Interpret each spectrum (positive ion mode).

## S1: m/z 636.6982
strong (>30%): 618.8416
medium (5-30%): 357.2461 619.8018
Best ion formula, uncertain: C43H90NO+. This scan alone may not settle the call. Retention time: 74.9 min.

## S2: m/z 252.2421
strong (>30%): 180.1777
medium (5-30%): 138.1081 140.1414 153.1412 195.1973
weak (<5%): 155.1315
Ion formula C15H30N3+; adduct and structure open. This scan alone may not settle the call. Much of the strong signal is not assigned to this ion. Retention time: 75.3 min.

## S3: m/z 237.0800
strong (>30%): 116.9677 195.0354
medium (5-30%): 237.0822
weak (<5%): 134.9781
Reads as calcium adduct ion (CaC8H21O3S+). Confidence 0.93. Retention time: 74.4 min.

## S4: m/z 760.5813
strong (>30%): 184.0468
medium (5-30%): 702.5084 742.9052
Ion formula C42H83NO8P+; adduct and structure open. This scan alone may not settle the call. Retention time: 75.3 min.

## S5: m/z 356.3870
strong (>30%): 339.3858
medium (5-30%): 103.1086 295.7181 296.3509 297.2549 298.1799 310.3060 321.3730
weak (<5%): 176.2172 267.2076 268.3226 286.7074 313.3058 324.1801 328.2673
Best ion formula, uncertain: C23H50NO+. Confidence 0.82. Retention time: 74.8 min.

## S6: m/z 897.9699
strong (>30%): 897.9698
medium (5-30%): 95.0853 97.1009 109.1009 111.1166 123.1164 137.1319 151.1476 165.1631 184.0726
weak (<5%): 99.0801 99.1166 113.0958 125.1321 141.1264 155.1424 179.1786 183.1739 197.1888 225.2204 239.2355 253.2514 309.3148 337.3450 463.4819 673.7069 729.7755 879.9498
Fragments with one fitting formula: 165.1631 C12H21+, 151.1476 C11H19+, 137.1319 C10H17+, 125.1321 C9H17+, 123.1164 C9H15+, 111.1166 C8H15+, 109.1009 C8H13+, 99.1166 C7H15+, 97.1009 C7H13+, 95.0853 C7H11+. No confident formula. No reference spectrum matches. Retention time: 75.4 min.

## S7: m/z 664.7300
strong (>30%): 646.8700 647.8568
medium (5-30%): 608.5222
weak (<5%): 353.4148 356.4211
Likely inorganic or metal-containing ion. This scan alone may not settle the call. Confidence 0.78. Retention time: 75.2 min.

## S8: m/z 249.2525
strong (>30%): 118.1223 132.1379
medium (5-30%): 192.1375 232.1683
Fragments with one fitting formula: 132.1379 C7H18NO+, 118.1223 C6H16NO+. No confident formula. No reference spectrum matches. Retention time: 75.3 min.

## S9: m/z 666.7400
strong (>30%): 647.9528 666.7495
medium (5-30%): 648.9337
Likely inorganic or metal-containing ion. This scan alone may not settle the call. Confidence 0.73. Retention time: 74.7 min.

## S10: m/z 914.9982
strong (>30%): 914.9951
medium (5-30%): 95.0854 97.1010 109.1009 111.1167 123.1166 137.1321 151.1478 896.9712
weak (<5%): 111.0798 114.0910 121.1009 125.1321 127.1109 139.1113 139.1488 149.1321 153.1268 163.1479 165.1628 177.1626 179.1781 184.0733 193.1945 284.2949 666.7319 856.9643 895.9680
Fragments with one fitting formula: 165.1628 C12H21+, 163.1479 C12H19+, 151.1478 C11H19+, 149.1321 C11H17+, 139.1488 C10H19+, 137.1321 C10H17+, 125.1321 C9H17+, 123.1166 C9H15+, 121.1009 C9H13+, 111.1167 C8H15+, 109.1009 C8H13+, 97.1010 C7H13+, 95.0854 C7H11+. No confident formula. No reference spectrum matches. Retention time: 74.7 min.

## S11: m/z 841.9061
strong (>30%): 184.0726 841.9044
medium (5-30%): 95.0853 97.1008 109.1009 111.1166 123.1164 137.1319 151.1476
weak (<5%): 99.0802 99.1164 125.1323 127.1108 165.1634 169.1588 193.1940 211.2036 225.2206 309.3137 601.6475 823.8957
Fragments with one fitting formula: 165.1634 C12H21+, 151.1476 C11H19+, 137.1319 C10H17+, 125.1323 C9H17+, 123.1164 C9H15+, 111.1166 C8H15+, 109.1009 C8H13+, 97.1008 C7H13+, 95.0853 C7H11+. No confident formula. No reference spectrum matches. Retention time: 74.4 min.

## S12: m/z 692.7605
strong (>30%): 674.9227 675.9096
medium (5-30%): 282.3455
Likely inorganic or metal-containing ion. Confidence 0.80. Retention time: 75.3 min.

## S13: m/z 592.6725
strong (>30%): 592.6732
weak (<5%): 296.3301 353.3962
Best ion formula, uncertain: C41H86N+. Retention time: 75.3 min.

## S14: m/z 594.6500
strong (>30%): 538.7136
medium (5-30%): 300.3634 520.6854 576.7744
Likely inorganic or metal-containing ion. Confidence 0.65. Retention time: 74.6 min.

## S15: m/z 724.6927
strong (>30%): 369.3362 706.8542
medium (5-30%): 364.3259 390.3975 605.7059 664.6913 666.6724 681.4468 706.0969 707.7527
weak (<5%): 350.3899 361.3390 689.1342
Best ion formula, uncertain: C49H90NO2+. This scan alone may not settle the call. Retention time: 75.0 min.

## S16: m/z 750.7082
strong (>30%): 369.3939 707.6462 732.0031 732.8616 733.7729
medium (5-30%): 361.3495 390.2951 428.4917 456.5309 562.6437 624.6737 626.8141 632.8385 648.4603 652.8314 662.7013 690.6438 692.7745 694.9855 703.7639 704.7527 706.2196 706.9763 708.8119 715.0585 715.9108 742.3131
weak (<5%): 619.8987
Best ion formula, uncertain: C51H92NO2+. This scan alone may not settle the call. Retention time: 75.1 min.

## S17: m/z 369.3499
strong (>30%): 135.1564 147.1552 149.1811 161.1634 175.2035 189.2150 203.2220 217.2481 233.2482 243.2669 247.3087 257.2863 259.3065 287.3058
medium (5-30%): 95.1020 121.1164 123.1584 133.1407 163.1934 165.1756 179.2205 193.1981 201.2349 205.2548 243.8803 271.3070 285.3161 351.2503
Ion formula C27H45+; adduct and structure open. This scan alone may not settle the call. Much of the strong signal is not assigned to this ion. Retention time: 74.9 min.

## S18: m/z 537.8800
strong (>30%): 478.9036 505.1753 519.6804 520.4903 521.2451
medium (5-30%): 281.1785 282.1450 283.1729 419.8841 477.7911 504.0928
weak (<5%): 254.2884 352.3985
Likely inorganic or metal-containing ion. This scan alone may not settle the call. Confidence 0.78. Retention time: 74.6 min.

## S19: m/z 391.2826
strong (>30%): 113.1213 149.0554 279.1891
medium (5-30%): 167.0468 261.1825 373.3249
Best ion formula, uncertain: C24H39O4+. This scan alone may not settle the call. Much of the strong signal is not assigned to this ion. Retention time: 75.2 min.

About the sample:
Organism or sample type: Homo sapiens
Acquired on: LTQ Orbitrap Velos
This injection: method: lipidomics LC-MS/MS positive mode, HSS T3 column, LTQ Orbitrap Velos; time: 0 h; treatment: mock infection; material: primary human airway epithelial cells
Data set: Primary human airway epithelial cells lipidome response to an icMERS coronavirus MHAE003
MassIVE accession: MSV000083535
